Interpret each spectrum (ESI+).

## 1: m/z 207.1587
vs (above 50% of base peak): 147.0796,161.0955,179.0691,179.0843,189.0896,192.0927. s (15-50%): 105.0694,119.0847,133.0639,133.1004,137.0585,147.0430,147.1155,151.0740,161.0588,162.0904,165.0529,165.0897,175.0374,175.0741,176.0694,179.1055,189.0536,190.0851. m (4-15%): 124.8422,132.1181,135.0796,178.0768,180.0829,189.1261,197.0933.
Best ion formula, uncertain: C10H23O4+. This scan alone may not settle the call. Retention 248 s.

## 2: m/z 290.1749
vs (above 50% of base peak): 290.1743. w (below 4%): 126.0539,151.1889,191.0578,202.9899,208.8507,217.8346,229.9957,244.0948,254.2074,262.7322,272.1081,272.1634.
Best ion formula, uncertain: C17H24NO3+. Retention 44 s.

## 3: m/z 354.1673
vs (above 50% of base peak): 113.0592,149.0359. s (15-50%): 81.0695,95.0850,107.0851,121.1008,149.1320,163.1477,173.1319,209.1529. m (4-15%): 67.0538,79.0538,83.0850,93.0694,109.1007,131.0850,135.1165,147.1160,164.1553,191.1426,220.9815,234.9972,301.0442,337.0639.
Formula candidates: C14H29NO7P+, score 0.60. If C14H29NO7P+: main product ions: 209.1529 C13H21O2+, 191.1426 C13H19O+, 173.1319 C13H17+, 163.1477 C12H19+, 149.1320 C11H17+, 149.0359 C5H10O3P+, 147.1160 C11H15+, 135.1165 C10H15+, 131.0850 C10H11+, 121.1008 C9H13+, 113.0592 C6H9O2+, 109.1007 C8H13+, 107.0851 C8H11+, 95.0850 C7H11+, 93.0694 C7H9+, 83.0850 C6H11+, 81.0695 C6H9+, 79.0538 C6H7+, 67.0538 C5H7+. Retention 515 s.

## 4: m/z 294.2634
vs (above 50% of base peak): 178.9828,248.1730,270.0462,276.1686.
Best ion formula, uncertain: C15H36NO4+. This ion alone may not settle the call. Retention 542 s.

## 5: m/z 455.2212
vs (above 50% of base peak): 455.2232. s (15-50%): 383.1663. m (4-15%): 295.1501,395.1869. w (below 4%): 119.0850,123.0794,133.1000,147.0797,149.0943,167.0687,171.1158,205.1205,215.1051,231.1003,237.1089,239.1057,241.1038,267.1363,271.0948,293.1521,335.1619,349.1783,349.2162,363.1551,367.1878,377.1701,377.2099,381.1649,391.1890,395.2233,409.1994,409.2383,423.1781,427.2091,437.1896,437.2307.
By mass alone: 171.1158 C13H15+, 133.1000 C10H13+, 119.0850 C9H11+. Retention 482 s.

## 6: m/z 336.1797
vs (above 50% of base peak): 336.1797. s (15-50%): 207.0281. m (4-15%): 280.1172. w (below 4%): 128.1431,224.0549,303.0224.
Best ion formula, uncertain: C18H26NO5+. (p = 0.90). Retention 501 s.
Fragment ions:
- 128.1431 = C8H18N+
- 207.0281 = C10H7O5+
- 224.0549 = C10H10NO5+
- 280.1172 = C14H18NO5+ (loss of C4H8)
- 336.1797 = C18H26NO5+ precursor

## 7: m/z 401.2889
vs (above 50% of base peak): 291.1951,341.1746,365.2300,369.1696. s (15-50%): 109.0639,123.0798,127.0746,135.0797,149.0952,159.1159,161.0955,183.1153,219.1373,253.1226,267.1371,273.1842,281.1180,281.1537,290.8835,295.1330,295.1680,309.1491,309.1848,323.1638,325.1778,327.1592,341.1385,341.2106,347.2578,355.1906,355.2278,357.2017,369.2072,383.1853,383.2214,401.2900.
Precursor loses 3 H2O to 347.2578. By mass alone: 159.1159 C12H15+, 149.0952 C10H13O+, 135.0797 C9H11O+, 127.0746 C7H11O2+, 123.0798 C8H11O+. Retention 525 s.

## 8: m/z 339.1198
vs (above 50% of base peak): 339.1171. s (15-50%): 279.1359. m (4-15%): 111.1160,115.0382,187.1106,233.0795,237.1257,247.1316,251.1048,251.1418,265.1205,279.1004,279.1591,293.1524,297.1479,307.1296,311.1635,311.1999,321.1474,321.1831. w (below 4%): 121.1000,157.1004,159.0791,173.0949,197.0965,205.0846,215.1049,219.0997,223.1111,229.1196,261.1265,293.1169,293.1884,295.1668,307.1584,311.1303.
Best ion formula, uncertain: C18H20NaO5+. Retention 492 s.

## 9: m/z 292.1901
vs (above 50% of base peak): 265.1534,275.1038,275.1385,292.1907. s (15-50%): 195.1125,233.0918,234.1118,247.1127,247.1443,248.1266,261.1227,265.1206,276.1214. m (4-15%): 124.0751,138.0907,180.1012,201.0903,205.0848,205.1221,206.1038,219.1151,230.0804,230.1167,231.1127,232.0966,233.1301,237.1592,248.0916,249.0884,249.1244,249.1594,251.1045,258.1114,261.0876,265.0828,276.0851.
Best ion formula, uncertain: C17H26NO3+. Some main peaks are unassigned, so the spectrum may be mixed. Retention 171 s.

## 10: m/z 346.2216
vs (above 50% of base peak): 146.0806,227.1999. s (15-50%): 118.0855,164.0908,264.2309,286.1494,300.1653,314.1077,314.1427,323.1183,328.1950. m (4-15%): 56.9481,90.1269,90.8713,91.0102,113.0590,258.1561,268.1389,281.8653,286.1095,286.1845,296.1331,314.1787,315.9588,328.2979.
Best ion formula, uncertain: C17H32NO6+. Retention 489 s.

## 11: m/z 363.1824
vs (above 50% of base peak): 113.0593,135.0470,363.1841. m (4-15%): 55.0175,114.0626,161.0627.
By mass alone: 113.0593 C6H9O2+. Formula candidates: C17H31O6S+, score 0.11. Retention 267 s.

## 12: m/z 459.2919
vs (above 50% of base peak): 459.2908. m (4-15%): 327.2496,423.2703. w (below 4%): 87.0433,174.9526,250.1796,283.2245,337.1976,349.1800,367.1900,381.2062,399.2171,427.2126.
Best ion formula, uncertain: C22H44NaO8+. (p = 0.83). Retention 548 s.
Fragment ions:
- 87.0433 = C4H7O2+
- 283.2245 = C17H31O3+
- 327.2496 = C17H36NaO4+
- 459.2908 = C22H44NaO8+ precursor

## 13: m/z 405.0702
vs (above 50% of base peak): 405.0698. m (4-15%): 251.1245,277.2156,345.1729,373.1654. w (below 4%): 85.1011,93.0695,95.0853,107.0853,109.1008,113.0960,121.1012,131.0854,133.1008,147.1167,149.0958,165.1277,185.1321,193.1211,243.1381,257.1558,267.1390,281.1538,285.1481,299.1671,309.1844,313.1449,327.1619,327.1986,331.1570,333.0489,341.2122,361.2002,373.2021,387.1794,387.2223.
By mass alone: 149.0958 C10H13O+, 147.1167 C11H15+, 133.1008 C10H13+, 131.0854 C10H11+, 121.1012 C9H13+, 113.0960 C7H13O+, 109.1008 C8H13+, 107.0853 C8H11+, 95.0853 C7H11+, 93.0695 C7H9+, 85.1011 C6H13+. Retention 526 s.

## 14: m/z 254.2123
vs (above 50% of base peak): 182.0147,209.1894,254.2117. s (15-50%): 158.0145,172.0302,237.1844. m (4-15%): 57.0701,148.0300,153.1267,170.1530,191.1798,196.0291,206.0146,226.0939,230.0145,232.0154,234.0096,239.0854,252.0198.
Precursor loses NH3 to 237.1844, CH3NO to 209.1894. By mass alone: 170.1530 C10H20NO+, 153.1267 C10H17O+, 57.0701 C4H9+. Retention 461 s.

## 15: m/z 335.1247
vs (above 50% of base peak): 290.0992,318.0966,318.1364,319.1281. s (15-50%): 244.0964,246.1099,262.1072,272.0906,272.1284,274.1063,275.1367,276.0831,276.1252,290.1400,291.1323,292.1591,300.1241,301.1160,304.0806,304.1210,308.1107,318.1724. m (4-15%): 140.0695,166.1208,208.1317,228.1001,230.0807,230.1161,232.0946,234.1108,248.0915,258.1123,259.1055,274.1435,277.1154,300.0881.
Precursor loses NH3 to 318.0966, H2O + NH3 to 300.0881. Retention 147 s.

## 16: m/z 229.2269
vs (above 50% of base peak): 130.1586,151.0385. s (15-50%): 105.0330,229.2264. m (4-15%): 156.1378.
Best ion formula, uncertain: C13H29N2O+. This spectrum alone may not be enough to confirm it. Retention 540 s.

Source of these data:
Source given for the study: environmental samples
Acquired on: Q Exactive
Run details: material: deep seawater dissolved organic matter; setting: GOSHIP cruise, Pacific, deep water (>500 m)
Dataset: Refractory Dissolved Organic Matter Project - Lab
